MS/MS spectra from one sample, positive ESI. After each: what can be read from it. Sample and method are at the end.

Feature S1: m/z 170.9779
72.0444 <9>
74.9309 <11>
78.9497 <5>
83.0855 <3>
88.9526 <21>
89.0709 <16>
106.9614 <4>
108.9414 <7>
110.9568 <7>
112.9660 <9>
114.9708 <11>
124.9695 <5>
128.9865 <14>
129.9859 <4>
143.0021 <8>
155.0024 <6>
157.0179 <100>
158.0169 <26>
No formula scored well. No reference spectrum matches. Elutes at 12.2 min.

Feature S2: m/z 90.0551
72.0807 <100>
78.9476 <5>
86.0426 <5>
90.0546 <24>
Tentative composition C3H8NO2+. Much of the strong signal is not assigned to this ion. Elutes at 12.3 min.

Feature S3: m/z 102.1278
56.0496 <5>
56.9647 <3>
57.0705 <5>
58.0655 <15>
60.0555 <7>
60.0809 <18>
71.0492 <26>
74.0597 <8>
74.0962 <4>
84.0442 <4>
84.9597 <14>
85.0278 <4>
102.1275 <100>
Ion formula C6H16N+; adduct and structure open. Elutes at 12.3 min.

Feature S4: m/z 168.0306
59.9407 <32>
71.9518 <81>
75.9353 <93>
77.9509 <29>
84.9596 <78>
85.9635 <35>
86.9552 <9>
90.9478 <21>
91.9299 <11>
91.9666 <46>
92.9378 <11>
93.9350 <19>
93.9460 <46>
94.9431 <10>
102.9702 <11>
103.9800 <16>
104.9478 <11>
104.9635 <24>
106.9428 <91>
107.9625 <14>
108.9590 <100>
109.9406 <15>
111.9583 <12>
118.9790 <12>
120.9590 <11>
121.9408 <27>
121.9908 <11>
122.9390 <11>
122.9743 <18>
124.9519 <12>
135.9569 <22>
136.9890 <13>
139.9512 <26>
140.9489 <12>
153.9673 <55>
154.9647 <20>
Likely inorganic or metal-containing ion. Elutes at 12.3 min.

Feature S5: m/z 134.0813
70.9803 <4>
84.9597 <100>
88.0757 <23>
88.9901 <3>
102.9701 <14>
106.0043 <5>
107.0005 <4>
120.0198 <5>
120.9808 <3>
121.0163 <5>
Tentative composition C5H12NO3+. This ion alone may not settle the call. Much of the strong signal is not assigned to this ion. Elutes at 12.3 min.

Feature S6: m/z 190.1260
57.0700 <3> (C4H9+)
78.0007 <7> (CH4NOS+)
84.9599 <5>
86.0962 <3> (C5H12N+)
92.9496 <1>
96.9625 <1>
102.0912 <1> (C5H12NO+)
114.9810 <1>
118.9540 <1>
125.9620 <1>
126.9258 <2>
134.0632 <19> (C5H12NOS+)
134.0970 <2>
143.9384 <3>
143.9721 <4>
144.9364 <3>
148.0798 <3> (C6H14NOS+)
158.1539 <1> (C9H20NO+)
158.9641 <1>
161.9814 <5>
163.0264 <5>
175.9926 <2>
176.0233 <2>
176.9846 <2>
181.0382 <1>
190.1258 <100> (C9H20NOS+ precursor)
Tentative composition C9H20NOS+. Elutes at 12.3 min.

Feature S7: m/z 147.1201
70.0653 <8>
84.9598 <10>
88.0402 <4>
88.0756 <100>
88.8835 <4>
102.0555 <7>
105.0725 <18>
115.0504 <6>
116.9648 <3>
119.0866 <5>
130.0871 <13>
Tentative composition C8H19S+. Much of the strong signal is not assigned to this ion. Elutes at 12.3 min.

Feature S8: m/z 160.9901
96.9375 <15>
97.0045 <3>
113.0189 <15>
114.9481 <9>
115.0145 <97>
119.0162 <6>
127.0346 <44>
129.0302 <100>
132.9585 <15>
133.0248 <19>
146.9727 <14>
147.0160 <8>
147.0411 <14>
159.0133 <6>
Probably not a sample metabolite as such: magnesium adduct ion, MgC7H5OS+. Elutes at 12.3 min.

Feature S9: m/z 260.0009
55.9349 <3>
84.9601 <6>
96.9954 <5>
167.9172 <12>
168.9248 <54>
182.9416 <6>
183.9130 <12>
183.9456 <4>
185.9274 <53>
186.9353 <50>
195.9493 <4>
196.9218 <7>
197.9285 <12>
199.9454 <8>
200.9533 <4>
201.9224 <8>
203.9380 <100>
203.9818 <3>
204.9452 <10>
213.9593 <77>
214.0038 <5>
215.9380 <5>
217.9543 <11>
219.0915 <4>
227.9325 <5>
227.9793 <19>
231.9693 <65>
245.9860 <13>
Likely inorganic or metal-containing ion. Elutes at 12.3 min.

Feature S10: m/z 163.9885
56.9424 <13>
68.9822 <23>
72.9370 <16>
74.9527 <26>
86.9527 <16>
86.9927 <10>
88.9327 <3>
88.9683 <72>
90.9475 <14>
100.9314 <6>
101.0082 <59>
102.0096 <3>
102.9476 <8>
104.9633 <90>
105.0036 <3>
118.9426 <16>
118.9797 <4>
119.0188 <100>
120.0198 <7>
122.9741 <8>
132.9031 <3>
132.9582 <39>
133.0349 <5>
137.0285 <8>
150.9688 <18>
Likely inorganic or metal-containing ion. Elutes at 12.3 min.

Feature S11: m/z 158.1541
57.0701 <3> (C4H9+)
58.0655 <3> (C3H8N+)
72.0444 <2> (C3H6NO+)
90.9765 <10>
94.9427 <1>
102.0913 <21> (C5H12NO+)
110.9402 <1>
112.9537 <1>
113.0190 <6>
114.0545 <1>
116.1072 <1> (C6H14NO+)
123.1155 <1>
127.0347 <11>
130.9822 <1>
141.0000 <1>
144.9984 <1>
158.1539 <100> (C9H20NO+ precursor)
Tentative composition C9H20NO+. Elutes at 12.3 min.

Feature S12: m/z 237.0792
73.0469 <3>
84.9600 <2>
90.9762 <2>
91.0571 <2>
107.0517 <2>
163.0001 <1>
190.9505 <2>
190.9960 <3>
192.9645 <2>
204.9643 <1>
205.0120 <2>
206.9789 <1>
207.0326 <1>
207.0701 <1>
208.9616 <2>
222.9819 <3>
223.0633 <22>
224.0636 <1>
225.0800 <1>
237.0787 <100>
Likely siloxane background ion. Elutes at 12.3 min.

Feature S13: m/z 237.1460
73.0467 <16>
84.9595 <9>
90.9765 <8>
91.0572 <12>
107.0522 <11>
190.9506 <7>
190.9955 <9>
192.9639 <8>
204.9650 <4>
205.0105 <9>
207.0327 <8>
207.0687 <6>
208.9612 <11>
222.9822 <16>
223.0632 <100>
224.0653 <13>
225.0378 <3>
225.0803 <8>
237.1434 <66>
Likely siloxane background ion. Elutes at 12.3 min.

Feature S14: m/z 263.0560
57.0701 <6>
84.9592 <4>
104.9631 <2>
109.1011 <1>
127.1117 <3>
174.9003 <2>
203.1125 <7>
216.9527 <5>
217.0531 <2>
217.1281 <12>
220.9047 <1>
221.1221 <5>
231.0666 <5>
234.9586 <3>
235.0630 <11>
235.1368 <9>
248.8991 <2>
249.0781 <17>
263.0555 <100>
Likely inorganic or metal-containing ion. This scan alone may not settle the call. Elutes at 12.3 min.

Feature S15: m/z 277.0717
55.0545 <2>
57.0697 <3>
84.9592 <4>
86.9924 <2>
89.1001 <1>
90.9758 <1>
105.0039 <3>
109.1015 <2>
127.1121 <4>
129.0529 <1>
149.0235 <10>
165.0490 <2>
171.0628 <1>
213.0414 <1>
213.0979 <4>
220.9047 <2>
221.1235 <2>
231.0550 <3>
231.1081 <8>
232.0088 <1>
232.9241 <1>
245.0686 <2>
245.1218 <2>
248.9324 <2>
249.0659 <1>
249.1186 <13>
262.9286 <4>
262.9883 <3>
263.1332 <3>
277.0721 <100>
No formula scored well. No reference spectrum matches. Elutes at 12.3 min.

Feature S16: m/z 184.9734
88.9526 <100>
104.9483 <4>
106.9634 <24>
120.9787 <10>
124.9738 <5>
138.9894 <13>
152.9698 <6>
Likely inorganic or metal-containing ion. Elutes at 12.3 min.

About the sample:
Sample origin: Mus musculus
Instrument: Q Exactive HF
Material: pancreatic islets
Data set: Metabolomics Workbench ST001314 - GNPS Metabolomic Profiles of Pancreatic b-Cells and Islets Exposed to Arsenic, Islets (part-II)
